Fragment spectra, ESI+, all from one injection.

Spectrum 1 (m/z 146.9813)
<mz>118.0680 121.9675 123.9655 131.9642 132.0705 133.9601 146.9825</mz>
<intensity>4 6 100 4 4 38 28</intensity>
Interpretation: Likely inorganic or metal-containing ion. Estimated probability 0.80. Elutes at 628 s.

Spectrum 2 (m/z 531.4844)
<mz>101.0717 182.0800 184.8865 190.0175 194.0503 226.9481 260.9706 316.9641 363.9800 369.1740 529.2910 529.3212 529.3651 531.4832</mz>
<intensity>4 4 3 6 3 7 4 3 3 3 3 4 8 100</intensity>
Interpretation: Tentative composition C32H64N2NaO2+. Another ion of the same compound would help confirm this. Elutes at 585 s.

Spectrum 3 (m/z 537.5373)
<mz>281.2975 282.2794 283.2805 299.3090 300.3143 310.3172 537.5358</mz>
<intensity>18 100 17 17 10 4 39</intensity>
<assignment>"" "C18H36NO+" "" "" "" "" "C34H69N2O2+ precursor"</assignment>
Interpretation: C34H69N2O2+; most likely C34H68N2O2 as [M+H]+. No structure assigned. A better scan would help confirm this. Estimated probability 0.79. Elutes at 629 s.
Candidates for C34H68N2O2 [M+H]+, with the chance of each: 24% N-[2-(hexadecanoylamino)ethyl]hexadecanamide, CCCCCCCCCCCCCCCC(=O)NCCNC(=O)CCCCCCCCCCCCCCC; 4% 2-hexyl-N-[2-(2-hexyldecanoylamino)ethyl]decanamide, CCCCCCCCC(CCCCCC)C(=O)NCCNC(=O)C(CCCCCC)CCCCCCCC; 72% something else

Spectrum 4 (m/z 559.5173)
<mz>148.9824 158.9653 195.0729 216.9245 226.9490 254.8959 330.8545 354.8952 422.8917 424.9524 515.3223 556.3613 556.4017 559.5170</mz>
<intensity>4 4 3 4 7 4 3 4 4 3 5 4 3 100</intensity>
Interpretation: Tentative composition C34H68N2NaO2+. Another ion of the same compound would help confirm this. Elutes at 626 s.

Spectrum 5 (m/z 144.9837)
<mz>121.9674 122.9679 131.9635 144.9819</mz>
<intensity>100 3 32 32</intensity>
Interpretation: Tentative composition C5H2N2NaS+. A better scan would help confirm this. Much of the strong signal is not assigned to this ion. Elutes at 630 s.

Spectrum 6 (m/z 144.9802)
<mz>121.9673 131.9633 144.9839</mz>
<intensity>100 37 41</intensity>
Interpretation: Likely inorganic or metal-containing ion. A better scan would help confirm this. Estimated probability 0.56. Elutes at 626 s.

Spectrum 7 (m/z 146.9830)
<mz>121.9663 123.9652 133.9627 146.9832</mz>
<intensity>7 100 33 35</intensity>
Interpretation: Likely inorganic or metal-containing ion. Estimated probability 0.80. Elutes at 617 s.

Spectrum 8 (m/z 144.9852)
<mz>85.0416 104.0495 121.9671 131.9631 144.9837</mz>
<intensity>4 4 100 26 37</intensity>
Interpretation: Likely inorganic or metal-containing ion. A better scan would help confirm this. Estimated probability 0.61. Elutes at 601 s.

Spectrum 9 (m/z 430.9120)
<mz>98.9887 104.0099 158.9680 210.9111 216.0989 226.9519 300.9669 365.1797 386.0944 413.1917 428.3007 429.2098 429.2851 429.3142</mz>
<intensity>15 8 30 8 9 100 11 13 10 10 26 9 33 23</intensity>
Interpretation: Likely inorganic or metal-containing ion. A better scan would help confirm this. Estimated probability 0.69. Elutes at 602 s.

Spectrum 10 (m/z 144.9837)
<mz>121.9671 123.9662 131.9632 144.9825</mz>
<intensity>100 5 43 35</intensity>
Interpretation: Tentative composition C5H2N2NaS+. A better scan would help confirm this. Much of the strong signal is not assigned to this ion. Elutes at 599 s.

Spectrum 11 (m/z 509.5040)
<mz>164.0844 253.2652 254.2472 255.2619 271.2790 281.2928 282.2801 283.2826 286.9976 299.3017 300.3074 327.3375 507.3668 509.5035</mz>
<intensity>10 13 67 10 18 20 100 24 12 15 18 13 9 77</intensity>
<assignment>"" "" "C16H32NO+" "" "" "C18H37N2+" "C18H36NO+" "" "" "" "" "C20H43N2O+" "" "C32H65N2O2+ precursor"</assignment>
Interpretation: Tentative composition C32H65N2O2+. Class: Fatty Acyls. Estimated probability 0.74. Elutes at 584 s.

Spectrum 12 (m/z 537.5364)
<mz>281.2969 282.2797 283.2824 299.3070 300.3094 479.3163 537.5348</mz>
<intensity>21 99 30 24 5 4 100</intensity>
<assignment>"" "C18H36NO+" "" "" "" "" "C34H69N2O2+ precursor"</assignment>
Interpretation: C34H69N2O2+; most likely C34H68N2O2 as [M+H]+. No structure assigned. A better scan would help confirm this. Estimated probability 0.79. Elutes at 630 s.
Candidates for C34H68N2O2 [M+H]+, with the chance of each: 24% N-[2-(hexadecanoylamino)ethyl]hexadecanamide, CCCCCCCCCCCCCCCC(=O)NCCNC(=O)CCCCCCCCCCCCCCC; 4% 2-hexyl-N-[2-(2-hexyldecanoylamino)ethyl]decanamide, CCCCCCCCC(CCCCCC)C(=O)NCCNC(=O)C(CCCCCC)CCCCCCCC; 72% something else

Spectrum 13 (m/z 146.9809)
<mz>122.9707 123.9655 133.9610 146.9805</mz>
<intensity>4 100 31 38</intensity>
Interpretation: Likely inorganic or metal-containing ion. Estimated probability 0.80. Elutes at 629 s.

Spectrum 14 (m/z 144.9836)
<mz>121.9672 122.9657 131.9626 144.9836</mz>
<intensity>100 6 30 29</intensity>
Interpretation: Likely inorganic or metal-containing ion. Estimated probability 0.80. Elutes at 604 s.

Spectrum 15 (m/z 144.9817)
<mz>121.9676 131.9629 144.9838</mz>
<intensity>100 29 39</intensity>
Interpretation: Likely inorganic or metal-containing ion. Estimated probability 0.80. Elutes at 611 s.

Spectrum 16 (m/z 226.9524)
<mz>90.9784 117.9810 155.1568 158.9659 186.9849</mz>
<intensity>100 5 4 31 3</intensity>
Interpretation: Likely salt cluster ion: C3HO4F3Na3+. A better scan would help confirm this. Estimated probability 0.92. Elutes at 618 s.

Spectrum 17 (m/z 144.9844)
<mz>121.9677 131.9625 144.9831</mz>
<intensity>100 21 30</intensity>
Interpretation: Likely inorganic or metal-containing ion. A better scan would help confirm this. Estimated probability 0.70. Elutes at 610 s.

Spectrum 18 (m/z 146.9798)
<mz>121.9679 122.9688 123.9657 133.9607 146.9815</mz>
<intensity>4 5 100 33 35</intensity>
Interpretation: Likely inorganic or metal-containing ion. Estimated probability 0.80. Elutes at 620 s.

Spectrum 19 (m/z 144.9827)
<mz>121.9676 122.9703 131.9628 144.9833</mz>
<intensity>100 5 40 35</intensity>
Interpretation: Likely inorganic or metal-containing ion. Estimated probability 0.80. Elutes at 610 s.

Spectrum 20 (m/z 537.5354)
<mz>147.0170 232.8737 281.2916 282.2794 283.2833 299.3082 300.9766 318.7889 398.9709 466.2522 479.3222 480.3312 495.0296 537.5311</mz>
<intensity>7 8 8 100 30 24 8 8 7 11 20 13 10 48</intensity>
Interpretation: C34H69N2O2+; most likely C34H68N2O2 as [M+H]+. No structure assigned. Elutes at 627 s.

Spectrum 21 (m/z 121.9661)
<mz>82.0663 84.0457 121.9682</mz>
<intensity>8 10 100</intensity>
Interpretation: Likely inorganic or metal-containing ion. A better scan would help confirm this. Estimated probability 0.55. Elutes at 613 s.

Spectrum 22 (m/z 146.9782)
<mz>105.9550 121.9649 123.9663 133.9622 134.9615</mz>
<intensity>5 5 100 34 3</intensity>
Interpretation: Likely inorganic or metal-containing ion. Estimated probability 0.80. Elutes at 609 s.

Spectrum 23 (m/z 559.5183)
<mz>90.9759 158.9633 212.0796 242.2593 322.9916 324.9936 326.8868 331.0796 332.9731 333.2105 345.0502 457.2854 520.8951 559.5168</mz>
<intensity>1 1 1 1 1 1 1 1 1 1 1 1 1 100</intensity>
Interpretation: Tentative composition C34H68N2NaO2+. Another ion of the same compound would help confirm this. Elutes at 628 s.

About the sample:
Source: Homo sapiens
MS platform: maXis impact HD
Sample: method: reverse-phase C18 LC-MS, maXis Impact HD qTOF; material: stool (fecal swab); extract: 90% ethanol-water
Title: American Gut Phase 1 - Metabolomics
Accession: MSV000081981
